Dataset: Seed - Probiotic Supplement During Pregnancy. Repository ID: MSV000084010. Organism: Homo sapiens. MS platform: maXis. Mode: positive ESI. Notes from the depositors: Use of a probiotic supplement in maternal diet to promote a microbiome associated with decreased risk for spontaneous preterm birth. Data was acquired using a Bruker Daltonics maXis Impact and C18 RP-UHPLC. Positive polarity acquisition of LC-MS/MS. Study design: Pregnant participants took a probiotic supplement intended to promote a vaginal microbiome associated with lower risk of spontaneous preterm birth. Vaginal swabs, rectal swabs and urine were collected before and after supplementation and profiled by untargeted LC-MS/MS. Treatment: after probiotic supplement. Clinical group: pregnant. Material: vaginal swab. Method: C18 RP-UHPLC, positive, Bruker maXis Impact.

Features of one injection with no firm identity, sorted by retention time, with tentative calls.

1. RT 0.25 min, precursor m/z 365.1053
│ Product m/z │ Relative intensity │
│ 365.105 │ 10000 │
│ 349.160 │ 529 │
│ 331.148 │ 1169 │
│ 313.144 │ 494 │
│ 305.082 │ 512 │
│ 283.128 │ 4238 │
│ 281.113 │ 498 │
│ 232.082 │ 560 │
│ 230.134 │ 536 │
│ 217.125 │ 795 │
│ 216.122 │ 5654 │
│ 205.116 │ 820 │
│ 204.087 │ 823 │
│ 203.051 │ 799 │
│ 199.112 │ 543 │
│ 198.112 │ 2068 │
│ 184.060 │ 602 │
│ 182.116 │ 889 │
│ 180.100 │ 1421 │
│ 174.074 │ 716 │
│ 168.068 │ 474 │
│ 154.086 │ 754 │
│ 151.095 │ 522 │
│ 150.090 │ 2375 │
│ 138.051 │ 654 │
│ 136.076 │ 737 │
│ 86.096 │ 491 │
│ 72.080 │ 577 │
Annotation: Ion formula probably C12H22NaO11+. This scan alone may not settle the call.

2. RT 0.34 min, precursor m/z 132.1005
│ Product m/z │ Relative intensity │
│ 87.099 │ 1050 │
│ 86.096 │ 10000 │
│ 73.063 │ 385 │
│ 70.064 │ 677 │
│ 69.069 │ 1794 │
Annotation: C6H14NO2+; most likely C6H13NO2 as [M+H]+. No structure assigned. Estimated probability 0.75.
Assigned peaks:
- 69.069 C5H9+ (loss of CH5NO2)
- 70.064 C4H8N+ (loss of C2H6O2)
- 86.096 C5H12N+ (loss of CH2O2)
Candidates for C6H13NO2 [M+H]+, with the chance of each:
- Isoleucine, CCC(C)C(N)C(=O)O 0.18
- Leucine, CC(C)CC(N)C(=O)O 0.08
- Norleucine, CCCCC(N)C(=O)O 0.05
- other 0.69

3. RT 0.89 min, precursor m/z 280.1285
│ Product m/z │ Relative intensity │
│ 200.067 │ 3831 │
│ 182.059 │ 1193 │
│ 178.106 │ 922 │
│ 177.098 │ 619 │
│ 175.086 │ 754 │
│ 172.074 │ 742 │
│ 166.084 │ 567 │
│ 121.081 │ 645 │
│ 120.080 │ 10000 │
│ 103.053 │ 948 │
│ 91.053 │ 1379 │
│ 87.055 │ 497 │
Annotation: Likely asparaginyl-phenylalanine, NC(=O)CC(N)C(=O)NC(Cc1ccccc1)C(=O)O or a close isomer (C13H17N3O4, [M+H]+). Likely class: Carboxylic acids and derivatives. Estimated probability 0.75.
Assigned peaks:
- 87.055 C3H7N2O+ (loss of C10H11NO3)
- 91.053 C7H7+ (loss of C6H11N3O4)
- 103.053 C8H7+ (loss of C5H11N3O4)
- 120.080 C8H10N+ (loss of C5H8N2O4)
- 166.084 C9H12NO2+ (loss of C4H6N2O2)
- 172.074 C11H10NO+ (loss of C2H8N2O3)
- 175.086 C10H11N2O+ (loss of C3H7NO3)
- 182.059 C12H8NO+ (loss of CH10N2O3)
Candidates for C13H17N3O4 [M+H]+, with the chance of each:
- asparaginyl-phenylalanine, NC(=O)CC(N)C(=O)NC(Cc1ccccc1)C(=O)O 0.75
- other 0.25

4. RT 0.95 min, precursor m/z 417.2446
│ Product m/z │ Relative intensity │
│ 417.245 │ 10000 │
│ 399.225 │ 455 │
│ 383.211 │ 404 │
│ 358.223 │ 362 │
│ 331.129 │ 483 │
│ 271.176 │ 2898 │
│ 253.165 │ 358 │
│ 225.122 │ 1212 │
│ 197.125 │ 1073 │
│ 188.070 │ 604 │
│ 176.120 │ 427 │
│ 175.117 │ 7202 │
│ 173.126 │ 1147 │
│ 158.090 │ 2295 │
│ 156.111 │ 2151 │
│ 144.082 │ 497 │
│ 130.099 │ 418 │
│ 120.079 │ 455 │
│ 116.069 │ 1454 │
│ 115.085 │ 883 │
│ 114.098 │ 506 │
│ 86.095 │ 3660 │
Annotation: C17H33N6O6+; most likely C17H32N6O6 as [M+H]+. No structure assigned. Estimated probability 0.89.
Assigned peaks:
- 86.095 C5H12N+
- 115.085 C5H11N2O+
- 116.069 C5H10NO2+
- 120.079 C8H10N+
- 156.111 C7H14N3O+
- 175.117 C6H15N4O2+
- 188.070 C11H10NO2+
- 225.122 C11H17N2O3+ (loss of C6H16N4O3)
- 417.245 C17H33N6O6+ (precursor)

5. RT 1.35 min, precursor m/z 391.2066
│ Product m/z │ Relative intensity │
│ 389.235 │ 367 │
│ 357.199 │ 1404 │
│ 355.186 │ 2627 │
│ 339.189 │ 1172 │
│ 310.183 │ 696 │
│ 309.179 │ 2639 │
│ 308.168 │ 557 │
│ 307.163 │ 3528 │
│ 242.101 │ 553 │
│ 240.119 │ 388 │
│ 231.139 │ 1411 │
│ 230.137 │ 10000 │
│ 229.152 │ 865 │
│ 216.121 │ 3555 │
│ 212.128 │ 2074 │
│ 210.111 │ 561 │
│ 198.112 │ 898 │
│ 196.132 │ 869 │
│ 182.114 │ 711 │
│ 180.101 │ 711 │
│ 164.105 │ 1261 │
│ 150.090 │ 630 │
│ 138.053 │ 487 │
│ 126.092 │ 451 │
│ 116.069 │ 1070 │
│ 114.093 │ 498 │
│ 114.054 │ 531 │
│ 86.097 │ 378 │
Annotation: C17H31N2O8+; most likely C17H30N2O8 as [M+H]+. No structure assigned. Likely class: Carboxylic acids and derivatives. Estimated probability 0.89.
Assigned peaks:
- 114.054 C5H8NO2+
- 116.069 C5H10NO2+
- 138.053 C7H8NO2+
- 150.090 C9H12NO+
- 164.105 C10H14NO+
- 180.101 C10H14NO2+
- 182.114 C10H16NO2+
- 196.132 C11H18NO2+ (loss of C6H13NO6)
- 198.112 C10H16NO3+ (loss of C7H15NO5)
- 210.111 C11H16NO3+ (loss of C6H15NO5)
- 212.128 C11H18NO3+ (loss of C6H13NO5)
- 216.121 C10H18NO4+ (loss of C7H13NO4)
- 229.152 C11H21N2O3+ (loss of C6H10O5)
- 230.137 C11H20NO4+ (loss of C6H11NO4)
- 242.101 C11H16NO5+ (loss of C6H15NO3)
- 307.163 C16H23N2O4+ (loss of CH8O4)
- 309.179 C16H25N2O4+ (loss of CH6O4)
- 355.186 C17H27N2O6+ (loss of 2 H2O)
Candidates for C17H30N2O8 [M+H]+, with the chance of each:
- CC(C)CC(NCC(=O)C(O)C(O)C(O)CO)C(=O)N1CCCC1C(=O)O (in silico) 0.17
- CCC(C)C(NCC(=O)C(O)C(O)C(O)CO)C(=O)N1CCCC1C(=O)O (in silico) 0.03
- other 0.80

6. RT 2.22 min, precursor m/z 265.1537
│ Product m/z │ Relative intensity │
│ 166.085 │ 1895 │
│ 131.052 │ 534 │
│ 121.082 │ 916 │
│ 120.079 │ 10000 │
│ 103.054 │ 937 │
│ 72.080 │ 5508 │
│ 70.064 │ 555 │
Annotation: C14H21N2O3+; most likely C14H20N2O3 as [M+H]+. No structure assigned. Likely class: Carboxylic acids and derivatives. Estimated probability 1.00.
Assigned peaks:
- 70.064 C4H8N+ (loss of C10H13NO3)
- 72.080 C4H10N+ (loss of C10H11NO3)
- 103.054 C8H7+ (loss of C6H14N2O3)
- 120.079 C8H10N+ (loss of C6H11NO3)
- 166.085 C9H12NO2+ (loss of C5H9NO)
Candidates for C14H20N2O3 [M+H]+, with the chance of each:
- Valylphenylalanine, CC(C)C(N)C(=O)NC(Cc1ccccc1)C(=O)O 0.10
- other 0.90

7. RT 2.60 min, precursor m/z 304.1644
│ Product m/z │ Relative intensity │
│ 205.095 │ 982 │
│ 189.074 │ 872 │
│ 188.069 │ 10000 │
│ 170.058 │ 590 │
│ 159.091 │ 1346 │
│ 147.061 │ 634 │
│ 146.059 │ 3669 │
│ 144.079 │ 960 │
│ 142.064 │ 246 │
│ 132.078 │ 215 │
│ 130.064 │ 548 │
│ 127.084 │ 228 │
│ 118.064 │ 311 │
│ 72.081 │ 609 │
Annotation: [M+H]+ of C16H21N3O3; a weak lead is Val-trp, CC(C)C(N)C(=O)NC(Cc1c[nH]c2ccccc12)C(=O)O or something close to it. Estimated probability 0.63.
Assigned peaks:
- 72.081 C4H10N+
- 130.064 C9H8N+ (loss of C7H14N2O3)
- 144.079 C10H10N+ (loss of C6H12N2O3)
- 146.059 C9H8NO+ (loss of C7H14N2O2)
- 159.091 C10H11N2+ (loss of C6H11NO3)
- 170.058 C11H8NO+ (loss of C5H14N2O2)
- 188.069 C11H10NO2+ (loss of C5H12N2O)
- 205.095 C11H13N2O2+ (loss of C5H9NO)
Candidates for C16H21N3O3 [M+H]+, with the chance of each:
- Val-trp, CC(C)C(N)C(=O)NC(Cc1c[nH]c2ccccc12)C(=O)O 0.63
- 2-(2-aminopentanoylamino)-3-(1H-indol-3-yl)propanoic acid, CCCC(N)C(=O)NC(Cc1c[nH]c2ccccc12)C(=O)O 0.07
- tryptophylvaline, CC(C)C(NC(=O)C(N)Cc1c[nH]c2ccccc12)C(=O)O 0.04
- other 0.26

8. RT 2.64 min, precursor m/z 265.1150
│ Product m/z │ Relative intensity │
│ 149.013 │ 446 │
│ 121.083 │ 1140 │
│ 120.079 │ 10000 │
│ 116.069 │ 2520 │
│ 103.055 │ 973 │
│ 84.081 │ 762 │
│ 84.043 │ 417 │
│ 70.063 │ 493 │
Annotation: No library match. Formula candidates: C8H17N4O6+ 0.11. Low-mass fragments fit 116.069 C5H10NO2+, 84.081 C5H10N+.

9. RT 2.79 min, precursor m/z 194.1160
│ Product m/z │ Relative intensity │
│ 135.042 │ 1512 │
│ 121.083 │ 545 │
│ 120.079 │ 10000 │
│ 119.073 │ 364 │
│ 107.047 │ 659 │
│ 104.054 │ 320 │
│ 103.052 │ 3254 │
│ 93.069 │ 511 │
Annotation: [M+H]+ of C11H15NO2; best candidate, uncertain: Ethyl L-phenylalanate, CCOC(=O)C(N)Cc1ccccc1. Estimated probability 0.63.
Assigned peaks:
- 93.069 C7H9+ (loss of C4H7NO2)
- 103.052 C8H7+ (loss of C3H9NO2)
- 107.047 C7H7O+ (loss of C4H9NO)
- 120.079 C8H10N+ (loss of C3H6O2)
- 135.042 C8H7O2+ (loss of C3H9N)
Candidates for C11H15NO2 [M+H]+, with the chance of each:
- Ethyl L-phenylalanate, CCOC(=O)C(N)Cc1ccccc1 0.63
- other 0.37

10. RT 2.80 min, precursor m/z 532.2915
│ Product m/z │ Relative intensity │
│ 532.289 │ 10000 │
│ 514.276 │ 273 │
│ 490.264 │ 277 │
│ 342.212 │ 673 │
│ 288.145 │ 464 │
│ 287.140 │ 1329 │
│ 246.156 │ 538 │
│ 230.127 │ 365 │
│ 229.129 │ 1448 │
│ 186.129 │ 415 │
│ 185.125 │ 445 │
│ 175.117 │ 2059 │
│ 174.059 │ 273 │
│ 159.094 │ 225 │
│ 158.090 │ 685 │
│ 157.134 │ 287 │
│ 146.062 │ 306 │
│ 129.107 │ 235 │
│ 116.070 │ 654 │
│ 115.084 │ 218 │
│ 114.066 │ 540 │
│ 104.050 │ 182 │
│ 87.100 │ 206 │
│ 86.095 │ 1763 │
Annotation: Ion formula probably C22H42N7O6S+. Estimated probability 0.66.
Assigned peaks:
- 86.095 C5H12N+
- 104.050 C7H6N+
- 114.066 C4H8N3O+
- 116.070 C5H10NO2+
- 146.062 C6H12NOS+
- 158.090 C6H12N3O2+
- 175.117 C6H15N4O2+
- 186.129 C10H20NS+
- 490.264 C21H40N5O6S+ (loss of CH2N2)
- 514.276 C22H40N7O5S+ (loss of H2O)
- 532.289 C22H42N7O6S+ (precursor)

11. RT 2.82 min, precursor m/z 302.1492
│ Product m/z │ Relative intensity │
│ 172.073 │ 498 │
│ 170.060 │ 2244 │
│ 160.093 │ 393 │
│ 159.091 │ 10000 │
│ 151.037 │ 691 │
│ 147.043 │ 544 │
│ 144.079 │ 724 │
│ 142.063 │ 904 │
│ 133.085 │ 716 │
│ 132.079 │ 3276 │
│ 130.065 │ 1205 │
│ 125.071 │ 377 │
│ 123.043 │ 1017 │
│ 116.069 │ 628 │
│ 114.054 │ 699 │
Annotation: Likely trp-pro, NC(Cc1c[nH]c2ccccc12)C(=O)N1CCCC1C(=O)O or a close isomer (C16H19N3O3, [M+H]+). Estimated probability 0.84.
Assigned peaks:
- 114.054 C5H8NO2+ (loss of C11H12N2O)
- 116.069 C5H10NO2+ (loss of C11H10N2O)
- 123.043 C7H7O2+ (loss of C9H13N3O)
- 130.065 C9H8N+ (loss of C7H12N2O3)
- 132.079 C9H10N+ (loss of C7H10N2O3)
- 142.063 C10H8N+ (loss of C6H12N2O3)
- 144.079 C10H10N+ (loss of C6H10N2O3)
- 147.043 C9H7O2+ (loss of C7H13N3O)
- 151.037 C8H7O3+ (loss of C8H13N3)
- 159.091 C10H11N2+ (loss of C6H9NO3)
- 170.060 C11H8NO+ (loss of C5H12N2O2)
- 172.073 C11H10NO+ (loss of C5H10N2O2)
Candidates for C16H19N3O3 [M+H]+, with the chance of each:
- trp-pro, NC(Cc1c[nH]c2ccccc12)C(=O)N1CCCC1C(=O)O 0.84
- other 0.16

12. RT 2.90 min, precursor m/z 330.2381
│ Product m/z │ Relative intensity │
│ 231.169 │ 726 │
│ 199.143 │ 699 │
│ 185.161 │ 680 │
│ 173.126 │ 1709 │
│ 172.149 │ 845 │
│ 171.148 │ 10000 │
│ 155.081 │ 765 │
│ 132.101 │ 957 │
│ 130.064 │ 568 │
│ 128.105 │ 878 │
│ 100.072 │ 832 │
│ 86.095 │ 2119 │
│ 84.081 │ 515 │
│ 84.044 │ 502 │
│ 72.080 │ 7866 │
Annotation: C16H32N3O4+; most likely C16H31N3O4 as [M+H]+. No structure assigned. Estimated probability 0.96.
Assigned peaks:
- 72.080 C4H10N+
- 84.044 C4H6NO+
- 84.081 C5H10N+
- 86.095 C5H12N+
- 128.105 C7H14NO+
- 130.064 C9H8N+
- 132.101 C6H14NO2+ (loss of C10H18N2O2)
- 155.081 C7H11N2O2+ (loss of C9H21NO2)
- 171.148 C9H19N2O+ (loss of C7H13NO3)
- 173.126 C8H17N2O2+ (loss of C8H15NO2)
- 185.161 C10H21N2O+ (loss of C6H11NO3)
- 199.143 C10H19N2O2+ (loss of C6H13NO2)
- 231.169 C11H23N2O3+ (loss of C5H9NO)
Candidates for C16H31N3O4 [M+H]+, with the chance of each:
- Val-Val-Leu, CC(C)CC(NC(=O)C(NC(=O)C(N)C(C)C)C(C)C)C(=O)O 0.29
- Val-Val-Ile, CCC(C)C(NC(=O)C(NC(=O)C(N)C(C)C)C(C)C)C(=O)O 0.18
- other 0.53

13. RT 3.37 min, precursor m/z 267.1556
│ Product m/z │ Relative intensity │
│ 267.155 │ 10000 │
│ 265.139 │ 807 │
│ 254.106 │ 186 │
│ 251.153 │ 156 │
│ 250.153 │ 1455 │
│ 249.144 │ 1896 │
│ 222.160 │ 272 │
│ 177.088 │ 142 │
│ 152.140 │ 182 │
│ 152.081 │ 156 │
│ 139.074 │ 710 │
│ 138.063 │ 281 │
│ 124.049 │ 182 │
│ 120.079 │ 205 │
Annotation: C13H24NaO4+; most likely C13H24O4 as [M+Na]+. No structure assigned. This scan alone may not settle the call. Estimated probability 0.80.
Assigned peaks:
- 139.074 C8H11O2+ (loss of C5H13NaO2)
- 249.144 C13H22NaO3+ (loss of H2O)
- 267.155 C13H24NaO4+ (precursor)
Candidates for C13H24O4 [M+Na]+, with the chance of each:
- Brassylic acid, O=C(O)CCCCCCCCCCCC(=O)O 0.33
- 7-Megastigmene-3,5,6,9-tetraol, CC(O)C=CC1(O)C(C)(C)CC(O)CC1(C)O 0.03
- other 0.64

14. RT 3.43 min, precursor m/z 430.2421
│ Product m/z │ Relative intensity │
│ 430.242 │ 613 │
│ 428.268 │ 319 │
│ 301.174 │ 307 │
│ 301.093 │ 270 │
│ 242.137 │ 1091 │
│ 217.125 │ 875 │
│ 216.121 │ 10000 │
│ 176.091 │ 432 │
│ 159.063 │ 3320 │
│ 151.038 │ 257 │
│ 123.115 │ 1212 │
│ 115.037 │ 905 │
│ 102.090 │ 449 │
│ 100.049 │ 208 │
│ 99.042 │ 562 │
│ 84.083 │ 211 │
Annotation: Likely COC(=O)CCC(=O)OCCN1C(C)(C)CC(OC(=O)CCC(=O)OC)CC1(C)C (C21H35NO8, [M+H]+). Likely class: Carboxylic acids and derivatives. Estimated probability 0.78.
Assigned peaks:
- 99.042 C5H7O2+
- 102.090 C5H12NO+
- 115.037 C5H7O3+ from *C(=O)CCC(=O)OC
- 123.115 C9H15+
- 159.063 C7H11O4+ from *CCOC(=O)CCC(=O)OC
- 176.091 C7H14NO4+
- 216.121 C10H18NO4+
- 242.137 C12H20NO4+ (loss of C9H16O4)
- 430.242 C21H36NO8+ (precursor)
Candidates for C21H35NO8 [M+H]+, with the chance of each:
- COC(=O)CCC(=O)OCCN1C(C)(C)CC(OC(=O)CCC(=O)OC)CC1(C)C 0.78
- other 0.22

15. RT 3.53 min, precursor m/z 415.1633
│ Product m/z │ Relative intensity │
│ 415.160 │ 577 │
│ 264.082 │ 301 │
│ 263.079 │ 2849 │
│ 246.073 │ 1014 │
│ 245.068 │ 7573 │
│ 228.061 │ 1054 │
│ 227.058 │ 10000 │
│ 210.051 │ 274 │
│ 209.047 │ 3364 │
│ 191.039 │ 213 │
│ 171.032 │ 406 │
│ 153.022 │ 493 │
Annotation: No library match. Formula candidates: C20H23N4O6+ 0.11; C23H22F3N2O2+ 0.09.

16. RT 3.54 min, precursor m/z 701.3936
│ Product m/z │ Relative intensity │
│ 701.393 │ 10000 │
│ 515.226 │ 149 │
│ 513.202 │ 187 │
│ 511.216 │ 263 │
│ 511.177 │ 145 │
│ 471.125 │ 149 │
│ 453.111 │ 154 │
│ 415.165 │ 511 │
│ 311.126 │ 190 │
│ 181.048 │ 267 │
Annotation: Ion formula C30H62NaO16+; adduct and structure open. This ion alone may not settle the call.

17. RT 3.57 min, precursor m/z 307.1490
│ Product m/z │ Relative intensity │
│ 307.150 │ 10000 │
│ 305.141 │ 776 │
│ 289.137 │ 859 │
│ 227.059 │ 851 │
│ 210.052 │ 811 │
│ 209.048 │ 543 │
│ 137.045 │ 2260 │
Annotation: Ion formula probably C15H24NaO5+. This scan alone may not settle the call. Estimated probability 0.84.
Assigned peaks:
- 137.045 C4H9O5+ (loss of C11H15Na)
- 289.137 C15H22NaO4+ (loss of H2O)
- 307.150 C15H24NaO5+ (precursor)

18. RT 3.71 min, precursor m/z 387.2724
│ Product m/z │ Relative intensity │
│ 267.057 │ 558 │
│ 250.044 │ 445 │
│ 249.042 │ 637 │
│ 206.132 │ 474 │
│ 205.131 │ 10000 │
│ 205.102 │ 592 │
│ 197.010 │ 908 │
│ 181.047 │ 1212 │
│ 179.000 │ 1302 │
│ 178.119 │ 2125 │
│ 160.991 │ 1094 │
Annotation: Ion formula probably C20H36N4NaO2+. Estimated probability 0.55.
Assigned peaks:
- 178.119 C9H17NNaO+
- 205.102 C8H14N4NaO+ (loss of C12H22O)

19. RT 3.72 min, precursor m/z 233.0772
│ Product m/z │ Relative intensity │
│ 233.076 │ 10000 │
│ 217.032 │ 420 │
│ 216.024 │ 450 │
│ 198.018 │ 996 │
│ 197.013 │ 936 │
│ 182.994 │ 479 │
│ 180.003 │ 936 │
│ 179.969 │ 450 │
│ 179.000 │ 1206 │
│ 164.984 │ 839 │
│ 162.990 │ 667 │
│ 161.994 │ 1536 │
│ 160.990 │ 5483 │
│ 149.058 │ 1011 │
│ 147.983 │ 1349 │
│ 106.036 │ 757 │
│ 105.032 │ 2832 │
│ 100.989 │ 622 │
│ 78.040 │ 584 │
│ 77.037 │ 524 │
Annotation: Ion formula C11H14NaO4+; adduct and structure open.
